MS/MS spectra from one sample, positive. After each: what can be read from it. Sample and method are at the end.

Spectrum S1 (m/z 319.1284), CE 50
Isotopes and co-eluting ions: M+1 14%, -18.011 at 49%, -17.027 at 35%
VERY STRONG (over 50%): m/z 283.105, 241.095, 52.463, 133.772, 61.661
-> Ion formula C16H19N2O5+; adduct and structure open. This scan alone may not settle the call. Eluted at 1.6 min.

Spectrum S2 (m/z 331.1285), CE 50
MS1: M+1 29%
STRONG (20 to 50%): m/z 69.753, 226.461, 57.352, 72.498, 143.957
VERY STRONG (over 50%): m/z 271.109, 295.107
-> Ion formula C17H19N2O5+; adduct and structure open. This scan alone may not settle the call. Eluted at 1.6 min.

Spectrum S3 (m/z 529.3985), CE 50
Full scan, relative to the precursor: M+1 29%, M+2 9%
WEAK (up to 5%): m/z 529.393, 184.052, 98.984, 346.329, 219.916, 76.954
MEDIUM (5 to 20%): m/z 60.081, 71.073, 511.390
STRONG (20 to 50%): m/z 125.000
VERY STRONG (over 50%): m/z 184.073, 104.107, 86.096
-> Low-mass fragments fit 104.107 C5H14NO+, 86.096 C5H12N+, 60.081 C3H10N+. Eluted at 1.6 min.

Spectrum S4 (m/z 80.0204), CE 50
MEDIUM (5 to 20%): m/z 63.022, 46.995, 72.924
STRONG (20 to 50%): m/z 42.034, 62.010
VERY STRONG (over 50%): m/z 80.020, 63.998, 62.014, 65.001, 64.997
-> No annotation. The spectrum may be mixed. Eluted at 1.6 min.

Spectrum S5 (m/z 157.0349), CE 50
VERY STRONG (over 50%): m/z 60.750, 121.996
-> Ion formula probably C4H13O2S2+. This scan alone may not settle the call. Some main peaks are unassigned, so the spectrum may be mixed. Eluted at 1.6 min.

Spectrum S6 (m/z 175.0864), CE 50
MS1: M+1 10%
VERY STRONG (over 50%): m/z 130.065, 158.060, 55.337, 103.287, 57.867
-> C10H11N2O+; most likely C10H10N2O as [M+H]+. No structure assigned. Some main peaks are unassigned, so the spectrum may be mixed. Eluted at 1.6 min.

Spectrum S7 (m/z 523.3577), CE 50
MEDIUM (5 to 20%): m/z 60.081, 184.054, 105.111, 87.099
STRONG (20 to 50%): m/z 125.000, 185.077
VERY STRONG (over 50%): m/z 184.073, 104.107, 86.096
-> Ion formula C26H53NO7P+; adduct and structure open. Class: Glycerophospholipids. The selected precursor is its M+1 isotope peak. Estimated probability 0.98. Eluted at 1.6 min.

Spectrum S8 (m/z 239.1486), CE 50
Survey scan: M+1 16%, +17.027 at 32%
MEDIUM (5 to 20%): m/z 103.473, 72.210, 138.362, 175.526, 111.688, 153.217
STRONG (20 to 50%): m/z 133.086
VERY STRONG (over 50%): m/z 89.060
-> Ion formula C10H23O6+; adduct and structure open. This scan alone may not settle the call. Estimated probability 0.96. Eluted at 1.6 min.
Peak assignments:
- m/z 89.060 C4H9O2+ (loss of C6H14O4)
- m/z 133.086 C6H13O3+ (loss of C4H10O3)
Structure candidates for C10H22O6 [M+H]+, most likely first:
- pentaethylene glycol, OCCOCCOCCOCCOCCO: 33%
- not listed: 67%

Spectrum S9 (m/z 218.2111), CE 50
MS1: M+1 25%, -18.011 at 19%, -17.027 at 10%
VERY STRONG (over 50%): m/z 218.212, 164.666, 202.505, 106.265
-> Ion formula C12H28NO2+; adduct and structure open. This scan alone may not settle the call. Some main peaks are unassigned, so the spectrum may be mixed. Eluted at 1.6 min.

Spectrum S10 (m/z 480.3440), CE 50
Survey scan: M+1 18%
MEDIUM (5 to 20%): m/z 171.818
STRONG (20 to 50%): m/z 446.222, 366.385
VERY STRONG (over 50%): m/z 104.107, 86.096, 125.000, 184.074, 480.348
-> Formula candidates: C24H51NO6P+ (72% of fragment height). The first would be C24H50NO6P as [M+H]+. Under C24H51NO6P+: fragments: 184.074 C5H15NO4P+, 125.000 C2H6O4P+, 104.107 C5H14NO+, 86.096 C5H12N+. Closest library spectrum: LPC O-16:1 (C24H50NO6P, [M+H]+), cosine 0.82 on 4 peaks; too weak to name it. Eluted at 1.6 min.

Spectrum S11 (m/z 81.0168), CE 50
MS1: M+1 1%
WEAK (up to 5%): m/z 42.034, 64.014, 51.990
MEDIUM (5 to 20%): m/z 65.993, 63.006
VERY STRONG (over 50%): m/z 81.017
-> Neutral losses: H2O to 63.006. Low-mass fragments fit 42.034 C2H4N+. Eluted at 1.6 min.

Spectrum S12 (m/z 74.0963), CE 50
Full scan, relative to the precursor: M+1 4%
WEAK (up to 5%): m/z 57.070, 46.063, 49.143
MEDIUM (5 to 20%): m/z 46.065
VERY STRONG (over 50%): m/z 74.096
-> Ion formula C4H12N+; adduct and structure open. Class: Organonitrogen compounds. Possibly formed in the source. Estimated probability 1.00. Eluted at 1.6 min.
Peak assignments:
- m/z 46.065 C2H8N+ (loss of C2H4)
- m/z 57.070 C4H9+ (loss of NH3)
- m/z 74.096 C4H12N+ precursor

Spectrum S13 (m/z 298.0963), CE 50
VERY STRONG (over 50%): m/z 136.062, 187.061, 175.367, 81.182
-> Ion formula C11H16N5O3S+; adduct and structure open. This scan alone may not settle the call. Estimated probability 0.97. Eluted at 1.6 min.
Peak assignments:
- m/z 136.062 C5H6N5+ (loss of C6H10O3S)
- m/z 187.061 C9H7N4O+ (loss of C2H9NO2S)

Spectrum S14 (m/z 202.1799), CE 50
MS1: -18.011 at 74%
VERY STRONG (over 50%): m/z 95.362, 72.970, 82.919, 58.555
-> Ion formula C11H24NO2+; adduct and structure open. This scan alone may not settle the call. Some main peaks are unassigned, so the spectrum may be mixed. Eluted at 1.6 min.

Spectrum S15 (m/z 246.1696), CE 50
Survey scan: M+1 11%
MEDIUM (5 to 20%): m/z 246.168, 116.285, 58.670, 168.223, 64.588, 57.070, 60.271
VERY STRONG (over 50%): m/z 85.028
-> Ion formula C12H24NO4+; adduct and structure open. Estimated probability 0.95. Eluted at 1.6 min.
Peak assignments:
- m/z 57.070 C4H9+ (loss of C8H15NO4)
- m/z 85.028 C4H5O2+ (loss of C8H19NO2)
- m/z 246.168 C12H24NO4+ precursor

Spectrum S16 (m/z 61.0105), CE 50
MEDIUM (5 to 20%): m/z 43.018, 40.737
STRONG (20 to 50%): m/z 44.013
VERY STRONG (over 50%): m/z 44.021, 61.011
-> Ion formula probably C2H5S+. This ion alone may not settle the call. The spectrum may be mixed. Eluted at 1.6 min.

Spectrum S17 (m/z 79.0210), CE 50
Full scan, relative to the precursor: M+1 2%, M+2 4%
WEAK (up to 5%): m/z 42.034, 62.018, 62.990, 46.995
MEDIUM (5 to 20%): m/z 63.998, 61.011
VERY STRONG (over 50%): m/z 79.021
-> [M+H]+ of C2H6OS, probably Dimethyl sulfoxide, C[S+](C)[O-]. Estimated probability 0.77. Eluted at 1.6 min.
Peak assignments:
- m/z 61.011 C2H5S+ (loss of H2O)
- m/z 62.990 CH3OS+ (loss of CH4)
- m/z 79.021 C2H7OS+ precursor
Structure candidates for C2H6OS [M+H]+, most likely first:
- Dimethyl sulfoxide, C[S+](C)[O-]: 77%
- not listed: 23%

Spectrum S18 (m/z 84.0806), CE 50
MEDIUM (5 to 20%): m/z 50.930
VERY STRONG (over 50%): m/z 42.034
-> Ion formula C5H10N+; adduct and structure open. This scan alone may not settle the call. Estimated probability 0.98. Eluted at 1.6 min.
Peak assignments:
- m/z 42.034 C2H4N+ (loss of C3H6)
Structure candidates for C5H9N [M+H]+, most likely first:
- Pentanenitrile, CCCCC#N: 8%
- Isovaleronitrile, CC(C)CC#N: 3%
- not listed: 89%

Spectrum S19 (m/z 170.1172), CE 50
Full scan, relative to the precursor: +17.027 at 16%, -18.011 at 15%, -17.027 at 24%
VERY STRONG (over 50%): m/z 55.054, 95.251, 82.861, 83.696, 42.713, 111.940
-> Ion formula C9H16NO2+; adduct and structure open. This scan alone may not settle the call. Some main peaks are unassigned, so the spectrum may be mixed. Eluted at 1.6 min.

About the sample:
Species: Homo sapiens (uninfected)
Instrument: Thermo Orbitrap Exploris 240
Treatment: vehicle (DMSO)
Time: 8 h
Material: red blood cells
Health: uninfected
Sample: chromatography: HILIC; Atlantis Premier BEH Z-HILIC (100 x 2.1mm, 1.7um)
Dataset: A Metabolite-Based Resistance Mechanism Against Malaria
